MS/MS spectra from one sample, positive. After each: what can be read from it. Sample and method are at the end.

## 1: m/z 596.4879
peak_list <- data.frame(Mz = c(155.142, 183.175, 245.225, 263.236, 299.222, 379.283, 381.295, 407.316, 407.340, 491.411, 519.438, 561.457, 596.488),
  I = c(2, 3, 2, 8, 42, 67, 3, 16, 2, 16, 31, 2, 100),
  ann = c(NA, NA, NA, NA, "C17H31O4+", "C23H39O4+", NA, "C25H43O4+ (C10H23NO2 lost)", NA, "C31H55O4+ (C4H11NO2 lost)", NA, NA, "C35H66NO6+ (precursor)"))
Result: Ion formula probably C35H66NO6+. Eluted at 417 s.

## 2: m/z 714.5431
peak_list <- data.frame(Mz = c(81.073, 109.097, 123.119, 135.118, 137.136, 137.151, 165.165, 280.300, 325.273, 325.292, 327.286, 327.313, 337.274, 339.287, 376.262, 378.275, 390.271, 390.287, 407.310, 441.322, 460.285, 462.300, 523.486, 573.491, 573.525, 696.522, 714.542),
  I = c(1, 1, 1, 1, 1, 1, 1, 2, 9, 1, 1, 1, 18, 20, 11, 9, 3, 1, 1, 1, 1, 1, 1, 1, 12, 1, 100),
  ann = c(NA, NA, NA, "C10H15+", NA, NA, NA, "C19H38N+", "C20H37O3+", NA, NA, NA, "C21H37O3+", NA, NA, "C23H38O4+•", NA, NA, NA, NA, "C23H43NO6P+", "C23H45NO6P+", "C37H63O+ (C3H14NO6P lost)", NA, "C38H69O3+ (C2H8NO4P lost)", NA, "C40H77NO7P+ (precursor)"))
Result: Ion formula C40H77NO7P+; adduct and structure open. Estimated probability 0.97. Eluted at 417 s.

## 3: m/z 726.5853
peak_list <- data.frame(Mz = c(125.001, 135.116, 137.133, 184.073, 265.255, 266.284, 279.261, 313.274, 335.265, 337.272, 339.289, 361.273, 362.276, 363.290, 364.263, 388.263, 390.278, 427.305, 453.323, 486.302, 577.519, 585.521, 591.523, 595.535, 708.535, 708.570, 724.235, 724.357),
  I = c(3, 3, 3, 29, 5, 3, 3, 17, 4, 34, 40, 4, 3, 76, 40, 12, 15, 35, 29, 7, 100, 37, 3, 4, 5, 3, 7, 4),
  ann = c(NA, NA, NA, "C9H12O4+•", NA, NA, NA, "C19H37O3+", NA, NA, "C21H39O3+", "C23H37O3+", NA, "C23H39O3+", "C25H34NO+", "C27H34NO+", "C27H36NO+", "C24H43O6+", "C26H45O6+", NA, "C37H69O4+ (C5H11NO4 lost)", NA, NA, NA, NA, NA, NA, NA))
Result: Ion formula probably C42H80NO8+. Estimated probability 0.58. Eluted at 417 s.

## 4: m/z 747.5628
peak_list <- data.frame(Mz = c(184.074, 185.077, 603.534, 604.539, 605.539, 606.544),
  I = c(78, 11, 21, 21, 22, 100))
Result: Ranked ion formulas (unconfirmed): C40H80N2O8P+ (score 0.24, explains 96%). Neutral losses: C2H8NO4P to 606.544. Eluted at 418 s.

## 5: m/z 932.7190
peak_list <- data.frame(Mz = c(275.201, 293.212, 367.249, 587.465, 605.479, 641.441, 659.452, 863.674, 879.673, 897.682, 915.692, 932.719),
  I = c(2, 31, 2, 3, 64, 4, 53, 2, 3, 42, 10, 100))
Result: Neutral losses: NH3 to 915.692, H2O + NH3 to 897.682. Eluted at 418 s.

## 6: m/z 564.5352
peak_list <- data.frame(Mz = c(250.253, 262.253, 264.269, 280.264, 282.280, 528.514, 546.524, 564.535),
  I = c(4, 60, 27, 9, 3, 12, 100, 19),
  ann = c("C17H32N+", "C18H32N+", "C18H34N+", "C18H34NO+", NA, "C36H66NO+ (2 H2O lost)", "C36H68NO2+ (H2O lost)", "C36H70NO3+ (precursor)"))
Result: Tentatively the lipid Cer 36:2;O2 (C36H69NO3, [M+H]+). Estimated probability 0.58. Eluted at 419 s.

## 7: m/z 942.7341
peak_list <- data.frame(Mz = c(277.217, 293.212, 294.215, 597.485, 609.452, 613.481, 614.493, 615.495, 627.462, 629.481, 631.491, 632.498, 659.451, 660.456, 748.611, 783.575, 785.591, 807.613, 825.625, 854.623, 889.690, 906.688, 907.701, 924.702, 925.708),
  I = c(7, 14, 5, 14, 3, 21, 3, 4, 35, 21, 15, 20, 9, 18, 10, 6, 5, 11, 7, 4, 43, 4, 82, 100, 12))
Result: Neutral losses: NH3 to 925.708, H2O + NH3 to 907.701. Eluted at 423 s.

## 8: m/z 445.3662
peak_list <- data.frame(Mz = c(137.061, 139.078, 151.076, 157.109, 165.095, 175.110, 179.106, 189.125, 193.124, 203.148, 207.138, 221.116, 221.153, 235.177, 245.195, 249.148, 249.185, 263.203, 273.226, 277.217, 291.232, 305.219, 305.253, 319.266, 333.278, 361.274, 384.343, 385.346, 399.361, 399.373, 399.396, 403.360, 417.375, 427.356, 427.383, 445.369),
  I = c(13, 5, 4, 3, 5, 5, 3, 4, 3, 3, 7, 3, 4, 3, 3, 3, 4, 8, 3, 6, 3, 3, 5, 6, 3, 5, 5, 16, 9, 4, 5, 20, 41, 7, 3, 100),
  ann = c(NA, NA, "C9H11O2+", NA, NA, NA, "C11H15O2+", NA, NA, NA, "C13H19O2+", "C13H17O3+", "C14H21O2+", NA, NA, "C15H21O3+ (C14H28 lost)", "C16H25O2+ (C13H24O lost)", NA, NA, "C18H29O2+ (C11H20O lost)", "C19H31O2+ (C10H18O lost)", NA, NA, NA, "C22H37O2+ (C7H12O lost)", "C23H37O3+ (C6H12 lost)", NA, "C27H45O+ (C2H4O2 lost)", "C28H47O+ (CH2O2 lost)", NA, NA, NA, "C28H49O2+ (CO lost)", "C29H47O2+ (H2O lost)", NA, "C29H49O3+ (precursor)"))
Result: Ion formula probably C29H49O3+. This scan alone may not settle the call. Estimated probability 0.90. Eluted at 424 s.
Structure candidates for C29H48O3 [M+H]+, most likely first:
  CC(=O)Oc1cc(C)c2c(c1)CCC(C)(CCCC(C)CCCC(C)CCCC(C)C)O2 (8%)
  CC(=CCC1=C(C)C(=O)C2(C)OC2(C)C1=O)CCCC(C)CCCC(C)CCCC(C)C (3%)
  not listed (89%)

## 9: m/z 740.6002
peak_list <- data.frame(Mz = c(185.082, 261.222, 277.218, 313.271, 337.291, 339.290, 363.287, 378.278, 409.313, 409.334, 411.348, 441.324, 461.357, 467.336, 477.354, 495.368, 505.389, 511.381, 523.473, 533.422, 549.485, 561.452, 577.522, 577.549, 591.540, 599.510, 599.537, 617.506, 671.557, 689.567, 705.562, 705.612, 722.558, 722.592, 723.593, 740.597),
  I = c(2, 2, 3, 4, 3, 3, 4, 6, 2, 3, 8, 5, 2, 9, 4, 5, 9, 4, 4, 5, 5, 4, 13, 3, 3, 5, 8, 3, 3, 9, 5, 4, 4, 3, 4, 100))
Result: Neutral losses: H2O to 722.592, H2O + NH3 to 705.562. Eluted at 427 s.

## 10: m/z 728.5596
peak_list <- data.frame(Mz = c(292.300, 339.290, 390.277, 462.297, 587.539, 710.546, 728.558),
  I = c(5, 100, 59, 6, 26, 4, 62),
  ann = c("C20H38N+", "C21H39O3+", "C20H41NO4P+", "C23H45NO6P+", "C39H71O3+ (C2H8NO4P lost)", "C41H77NO6P+ (H2O lost)", "C41H79NO7P+ (precursor)"))
Result: Tentatively the lipid PE O-36:3 (C41H78NO7P, [M+H]+). Estimated probability 0.56. Eluted at 432 s.

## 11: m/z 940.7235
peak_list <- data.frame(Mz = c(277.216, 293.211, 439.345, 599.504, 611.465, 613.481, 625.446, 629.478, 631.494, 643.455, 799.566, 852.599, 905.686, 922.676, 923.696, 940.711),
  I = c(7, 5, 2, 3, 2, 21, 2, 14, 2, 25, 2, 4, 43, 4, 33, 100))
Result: Neutral losses: NH3 to 923.696, H2O + NH3 to 905.686. Eluted at 436 s.

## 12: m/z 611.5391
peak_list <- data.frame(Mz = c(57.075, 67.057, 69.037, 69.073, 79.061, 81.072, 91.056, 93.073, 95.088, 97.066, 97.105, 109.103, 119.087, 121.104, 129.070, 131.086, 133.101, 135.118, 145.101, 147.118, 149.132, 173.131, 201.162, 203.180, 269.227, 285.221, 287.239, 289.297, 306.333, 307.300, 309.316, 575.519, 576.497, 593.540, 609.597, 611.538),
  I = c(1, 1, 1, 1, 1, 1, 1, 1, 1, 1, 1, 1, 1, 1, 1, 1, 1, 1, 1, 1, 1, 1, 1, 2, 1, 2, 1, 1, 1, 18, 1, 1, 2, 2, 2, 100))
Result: Ranked ion formulas (unconfirmed): C41H71O3+ (score 0.67, explains 51%). If right, neutral C41H70O3, [M+H]+. If C41H71O3+: main product ions: 575.519 C41H67O+, 309.316 C21H41O+, 307.300 C21H39O+, 287.239 C20H31O+, 285.221 C20H29O+, 269.227 C20H29+, 203.180 C15H23+, 147.118 C11H15+, 135.118 C10H15+, 133.101 C10H13+, 131.086 C10H11+, 129.070 C10H9+. Eluted at 437 s.

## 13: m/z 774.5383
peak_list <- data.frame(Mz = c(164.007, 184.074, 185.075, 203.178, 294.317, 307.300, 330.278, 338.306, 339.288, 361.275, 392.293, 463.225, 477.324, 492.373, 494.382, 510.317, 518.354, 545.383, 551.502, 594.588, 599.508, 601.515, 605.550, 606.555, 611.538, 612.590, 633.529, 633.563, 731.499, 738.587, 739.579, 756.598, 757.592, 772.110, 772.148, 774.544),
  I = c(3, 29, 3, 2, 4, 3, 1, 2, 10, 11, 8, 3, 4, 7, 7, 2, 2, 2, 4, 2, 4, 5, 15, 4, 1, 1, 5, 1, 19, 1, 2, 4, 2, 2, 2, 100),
  ann = c(NA, NA, NA, NA, "C20H40N+", "C21H39O+", NA, "C21H40NO2+", "C19H40NaO3+", "C23H37O3+", NA, "C23H37NaO6P+", NA, NA, NA, NA, NA, NA, NA, NA, "C42H65NO+•", NA, NA, NA, NA, NA, NA, NA, "C41H73NaO7P+ (C2H5N lost)", NA, NA, NA, NA, NA, NA, "C43H78NNaO7P+ (precursor)"))
Result: Ion formula probably C43H78NNaO7P+. Class: Glycerophospholipids. This scan alone may not settle the call. Estimated probability 0.75. Eluted at 438 s.

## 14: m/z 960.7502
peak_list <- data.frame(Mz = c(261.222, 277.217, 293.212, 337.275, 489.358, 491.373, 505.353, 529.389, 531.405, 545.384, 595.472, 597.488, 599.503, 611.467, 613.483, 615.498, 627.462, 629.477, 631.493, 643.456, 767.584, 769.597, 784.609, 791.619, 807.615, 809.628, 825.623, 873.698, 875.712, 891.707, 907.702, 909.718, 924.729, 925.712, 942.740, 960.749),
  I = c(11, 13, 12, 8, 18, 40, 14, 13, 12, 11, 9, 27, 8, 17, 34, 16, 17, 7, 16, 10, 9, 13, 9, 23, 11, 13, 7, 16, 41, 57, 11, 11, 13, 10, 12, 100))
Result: Neutral losses: H2O to 942.740, H2O + NH3 to 925.712, 2 H2O to 924.729. Eluted at 441 s.

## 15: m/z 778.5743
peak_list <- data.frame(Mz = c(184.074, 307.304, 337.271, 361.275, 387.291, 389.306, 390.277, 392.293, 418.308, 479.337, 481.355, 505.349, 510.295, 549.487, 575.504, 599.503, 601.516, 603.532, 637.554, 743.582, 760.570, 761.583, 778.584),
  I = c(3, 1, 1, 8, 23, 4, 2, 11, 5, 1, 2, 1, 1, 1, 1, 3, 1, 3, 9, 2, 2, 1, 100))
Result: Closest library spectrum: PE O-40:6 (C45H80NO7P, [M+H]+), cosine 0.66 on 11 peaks; too weak to name it. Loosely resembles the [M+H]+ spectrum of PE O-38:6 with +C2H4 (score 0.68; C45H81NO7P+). Neutral losses: C2H8NO4P to 637.554. Eluted at 442 s.

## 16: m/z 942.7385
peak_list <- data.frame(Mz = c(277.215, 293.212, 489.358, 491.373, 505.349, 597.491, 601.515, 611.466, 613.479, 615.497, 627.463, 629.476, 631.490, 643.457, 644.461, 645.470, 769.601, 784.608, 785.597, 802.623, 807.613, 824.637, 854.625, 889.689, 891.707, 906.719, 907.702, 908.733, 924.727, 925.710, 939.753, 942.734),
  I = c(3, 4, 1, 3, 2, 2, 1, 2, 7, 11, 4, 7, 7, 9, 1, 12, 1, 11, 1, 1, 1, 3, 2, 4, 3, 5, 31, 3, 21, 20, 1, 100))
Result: Neutral losses: NH3 to 925.710, H2O to 924.727, H2O + NH3 to 907.702, 2 H2O to 906.719. Eluted at 443 s.

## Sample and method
Organism listed for the study: Homo sapiens/Rattus norvegicus
Run details: method: QTOF positive mode
Project: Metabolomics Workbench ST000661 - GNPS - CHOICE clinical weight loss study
